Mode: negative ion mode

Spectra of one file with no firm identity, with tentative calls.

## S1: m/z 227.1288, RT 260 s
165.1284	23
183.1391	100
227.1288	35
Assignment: A weak lead: FA 12:2;O2, C12H20O4, [M-H]-.
Assigned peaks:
  165.1284 C11H17O- (CH2O3 lost)
  183.1391 C11H19O2- (CO2 lost)
  227.1288 C12H19O4- (precursor)

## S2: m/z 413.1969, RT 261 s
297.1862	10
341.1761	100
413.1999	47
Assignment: Ion formula C24H29O6-; adduct and structure open.
Assigned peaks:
  297.1862 C20H25O2- (C4H4O4 lost)
  341.1761 C21H25O4- (C3H4O2 lost)
  413.1999 C24H29O6- (precursor)

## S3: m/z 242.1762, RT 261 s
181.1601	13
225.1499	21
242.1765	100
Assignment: Likely formula C13H25NO3 ([M-H]-, ion C13H24NO3-).
Candidates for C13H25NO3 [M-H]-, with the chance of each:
  13-amino-13-oxotridecanoic acid, NC(=O)CCCCCCCCCCCC(=O)O (in silico), p=0.17
  something else, p=0.83
Assigned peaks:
  181.1601 C12H21O- (CH3NO2 lost)
  225.1499 C13H21O3- (NH3 lost)
  242.1765 C13H24NO3- (precursor)

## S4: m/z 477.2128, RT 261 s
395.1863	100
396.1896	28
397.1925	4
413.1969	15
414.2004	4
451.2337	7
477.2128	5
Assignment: Tentative composition C25H33O9-.
Assigned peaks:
  395.1863 C24H27O5- (CH6O4 lost)
  413.1969 C24H29O6- (CH2O2 + H2O lost)
  477.2128 C25H33O9- (precursor)

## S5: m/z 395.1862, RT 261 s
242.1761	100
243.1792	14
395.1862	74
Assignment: Ion formula C24H27O5-; adduct and structure open. This scan alone may not settle the call. Some main peaks are unassigned, so the spectrum may be mixed.

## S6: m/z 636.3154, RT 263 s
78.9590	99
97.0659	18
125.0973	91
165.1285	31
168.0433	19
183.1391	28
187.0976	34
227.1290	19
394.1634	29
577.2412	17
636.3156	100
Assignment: Tentative composition C29H51NO12P-.
Assigned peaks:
  78.9590 O3P-
  97.0659 C6H9O-
  125.0973 C8H13O-
  165.1285 C11H17O-
  168.0433 C4H11NO4P-
  183.1391 C11H19O2-
  187.0976 C9H15O4-
  227.1290 C12H19O4-
  394.1634 C16H29NO8P-
  577.2412 C26H42O12P- (C3H9N lost)
  636.3156 C29H51NO12P- (precursor)

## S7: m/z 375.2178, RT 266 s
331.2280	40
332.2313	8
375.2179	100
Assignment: Likely formula C22H32O5 ([M-H]-, ion C22H31O5-).
Candidates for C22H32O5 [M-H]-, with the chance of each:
  Membranolide D, COC1OC(OC)c2c1ccc(C1(C)CCCC(C)(C)C1)c2C(C)C(=O)O, p=0.18
  CCOC1C=C(CCC2(C)C(C)CCC3(C)C(C(=O)O)=CCCC32)C(=O)O1, p=0.04
  CCC1CCC2C3CCC4CC(O)(C(=O)O)C(=O)C(=O)C4(C)C3CCC12C, p=0.03
  something else, p=0.75
Assigned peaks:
  331.2280 C21H31O3- (CO2 lost)
  375.2179 C22H31O5- (precursor)

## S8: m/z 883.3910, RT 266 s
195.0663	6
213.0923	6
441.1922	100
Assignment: Tentative composition C50H59O14-.
Assigned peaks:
  195.0663 C10H11O4-
  213.0923 C14H13O2-
  441.1922 C25H29O7-
